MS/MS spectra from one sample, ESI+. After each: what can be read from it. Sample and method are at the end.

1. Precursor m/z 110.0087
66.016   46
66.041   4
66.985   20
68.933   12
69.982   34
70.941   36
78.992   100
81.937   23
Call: Likely inorganic or metal-containing ion. This scan alone may not settle the call. Estimated probability 0.78. Retention 499 s.

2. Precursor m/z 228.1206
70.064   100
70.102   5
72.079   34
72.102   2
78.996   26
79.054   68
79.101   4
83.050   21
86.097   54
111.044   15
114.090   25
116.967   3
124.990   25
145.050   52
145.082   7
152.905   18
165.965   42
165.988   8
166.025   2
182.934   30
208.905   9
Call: Small ions: 86.097 C5H12N+, 70.064 C4H8N+. Possible markers: 86.097 (leucine or isoleucine immonium), 70.064 (proline immonium). Retention 502 s.

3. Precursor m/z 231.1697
72.080   100 C4H10N+ loss of C7H13NO3
74.937   8
84.959   22
112.898   4
118.918   11
135.102   4 C6H15O3+ loss of C5H8N2
143.010   12
181.004   8
Call: Best ion formula, uncertain: C11H23N2O3+. Estimated probability 0.65. Retention 505 s.
Structure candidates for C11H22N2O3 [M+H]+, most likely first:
- Valylleucine, CC(C)CC(NC(=O)C(N)C(C)C)C(=O)O (0.05)
- NCCCCNC(=O)CCCCCC(=O)O (in silico) (0.04)
- ValylIsoleucine, CCC(C)C(NC(=O)C(N)C(C)C)C(=O)O (0.04)
- not listed (0.87)

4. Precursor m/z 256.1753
87.045   18
89.060   100 C4H9O2+ loss of C6H17NO4
89.099   3
113.942   9
124.938   8
133.085   32 C6H13O3+ loss of C4H13NO3
142.911   9
152.037   11
195.123   10 C8H19O5+ loss of C2H7NO
197.892   6
198.930   38
199.116   7
199.175   2
207.076   8
213.140   4
239.148   7 C10H23O6+ loss of NH3
Call: Tentatively pentaethylene glycol, OCCOCCOCCOCCOCCO (C10H22O6, [M+NH4]+). Estimated probability 0.57. Retention 508 s.
Structure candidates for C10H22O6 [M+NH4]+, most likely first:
- pentaethylene glycol, OCCOCCOCCOCCOCCO (0.57)
- not listed (0.43)

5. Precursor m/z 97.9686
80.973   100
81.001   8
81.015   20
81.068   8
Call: Likely inorganic or metal-containing ion. This scan alone may not settle the call. Estimated probability 0.77. Retention 510 s.

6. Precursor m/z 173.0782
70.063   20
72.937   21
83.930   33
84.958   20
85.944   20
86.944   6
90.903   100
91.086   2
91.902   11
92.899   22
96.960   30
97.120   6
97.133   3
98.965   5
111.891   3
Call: Likely inorganic or metal-containing ion. This scan alone may not settle the call. Estimated probability 0.78. Retention 502 s.

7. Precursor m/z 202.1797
62.059   82
62.088   3
71.050   30 C4H7O+ loss of C7H17NO
83.044   23
85.065   100 C5H9O+ loss of C6H15NO
102.091   66 C5H12NO+ loss of C6H12O
114.956   12
122.966   28
144.080   12
159.152   13
159.178   4
159.868   8
Call: [M+H]+ of C11H23NO2, probably 4-Hydroxy-1-(2-hydroxyethyl)-2,2,6,6-tetramethylpiperidine, CC1(C)CC(O)CC(C)(C)N1CCO. Estimated probability 0.83. Retention 499 s.
Structure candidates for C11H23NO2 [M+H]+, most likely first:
- 4-Hydroxy-1-(2-hydroxyethyl)-2,2,6,6-tetramethylpiperidine, CC1(C)CC(O)CC(C)(C)N1CCO (0.83)
- not listed (0.17)

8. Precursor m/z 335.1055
81.045   17 C4H5N2+
86.062   11
87.028   15
88.028   6
89.102   5
91.053   23 C7H7+
100.040   10 C4H6NO2+
108.089   20
115.035   9
123.116   16 C9H15+
146.059   8 C9H8NO+ loss of C7H11NO3S
155.079   20
159.091   100 C10H11N2+ loss of C6H8O4S
159.141   4
159.157   2
160.115   4
160.137   2
166.006   14
176.069   25 C10H10NO2+ loss of C6H9NO2S
184.859   9
185.083   4
186.075   11 C8H12NO4+ loss of C8H7NS
203.081   34 C11H11N2O2+ loss of C5H8O2S
214.870   4
235.105   20
237.059   14 C12H13O3S+ loss of C4H6N2O
237.098   20
254.910   5
255.113   14 C15H15N2O2+ loss of CH4O2S
283.106   13 C16H15N2O3+ loss of H4OS
284.017   6
289.105   20
289.907   4
291.074   11
328.799   3
335.106   74 precursor
Call: Best ion formula, uncertain: C16H19N2O4S+. Estimated probability 0.58. Retention 507 s.
Structure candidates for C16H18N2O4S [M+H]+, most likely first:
- benzylpenillic acid, CC1(C)SC2C(C(=O)O)N=C(Cc3ccccc3)N2C1C(=O)O (0.19)
- Penicillin G, CC1(C)SC2C(NC(=O)Cc3ccccc3)C(=O)N2C1C(=O)O (0.16)
- benzylpenicillenic acid, CC(C)(S)C(NC=C1N=C(Cc2ccccc2)OC1=O)C(=O)O (0.15)
- not listed (0.50)

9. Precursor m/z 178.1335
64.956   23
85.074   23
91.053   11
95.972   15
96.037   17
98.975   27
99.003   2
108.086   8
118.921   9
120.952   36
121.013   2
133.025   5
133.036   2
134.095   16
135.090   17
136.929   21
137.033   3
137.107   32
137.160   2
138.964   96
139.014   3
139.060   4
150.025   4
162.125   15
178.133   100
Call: Best ion formula, uncertain: C10H16N3+. The call may need more than this one scan. Some main peaks are unassigned, so the spectrum may be mixed. Retention 502 s.

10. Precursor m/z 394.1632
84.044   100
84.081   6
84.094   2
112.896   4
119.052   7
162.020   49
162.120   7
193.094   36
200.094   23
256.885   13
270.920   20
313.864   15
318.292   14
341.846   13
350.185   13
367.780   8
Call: Small ions: 84.081 C5H10N+, 84.044 C4H6NO+. Possible markers: 84.044 (glutamate or glutamine fragment). Retention 508 s.

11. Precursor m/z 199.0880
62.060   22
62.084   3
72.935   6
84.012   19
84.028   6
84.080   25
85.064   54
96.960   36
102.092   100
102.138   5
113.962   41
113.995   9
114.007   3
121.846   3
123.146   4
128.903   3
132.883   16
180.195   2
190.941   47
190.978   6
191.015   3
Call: Small ions: 62.060 C2H8NO+. Retention 500 s.

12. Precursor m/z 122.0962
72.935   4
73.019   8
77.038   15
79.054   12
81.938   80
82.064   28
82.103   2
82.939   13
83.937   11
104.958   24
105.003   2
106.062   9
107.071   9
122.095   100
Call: Best ion formula, uncertain: C8H12N+. Retention 510 s.

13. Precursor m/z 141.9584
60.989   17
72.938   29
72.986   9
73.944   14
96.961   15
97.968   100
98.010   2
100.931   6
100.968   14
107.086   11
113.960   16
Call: Likely inorganic or metal-containing ion. Estimated probability 0.80. Retention 512 s.

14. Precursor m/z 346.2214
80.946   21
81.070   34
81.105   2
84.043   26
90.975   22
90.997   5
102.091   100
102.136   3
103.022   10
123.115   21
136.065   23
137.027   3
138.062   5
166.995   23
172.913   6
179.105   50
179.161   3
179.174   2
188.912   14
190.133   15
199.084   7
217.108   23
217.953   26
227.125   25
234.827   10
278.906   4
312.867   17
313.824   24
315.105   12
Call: Best ion formula, uncertain: C17H32NO6+. This scan alone may not settle the call. Some main peaks are unassigned, so the spectrum may be mixed. Retention 505 s.

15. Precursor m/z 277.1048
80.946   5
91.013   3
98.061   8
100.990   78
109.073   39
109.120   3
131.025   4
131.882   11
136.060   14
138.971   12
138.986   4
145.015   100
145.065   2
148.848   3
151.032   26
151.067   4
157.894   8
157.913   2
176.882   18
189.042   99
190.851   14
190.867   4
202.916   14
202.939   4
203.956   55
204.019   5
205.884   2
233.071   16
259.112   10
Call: Best ion formula, uncertain: C10H22KO6+. This ion alone may not settle the call. Some main peaks are unassigned, so the spectrum may be mixed. Retention 507 s.

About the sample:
Source: Homo sapiens
Instrument: 6540 Q-TOF LC/MS
Preparation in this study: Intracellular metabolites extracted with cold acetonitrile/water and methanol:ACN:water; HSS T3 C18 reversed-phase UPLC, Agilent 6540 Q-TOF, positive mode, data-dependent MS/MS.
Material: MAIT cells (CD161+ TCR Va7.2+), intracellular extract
Treatment: unstimulated control
Time: 16 h
Data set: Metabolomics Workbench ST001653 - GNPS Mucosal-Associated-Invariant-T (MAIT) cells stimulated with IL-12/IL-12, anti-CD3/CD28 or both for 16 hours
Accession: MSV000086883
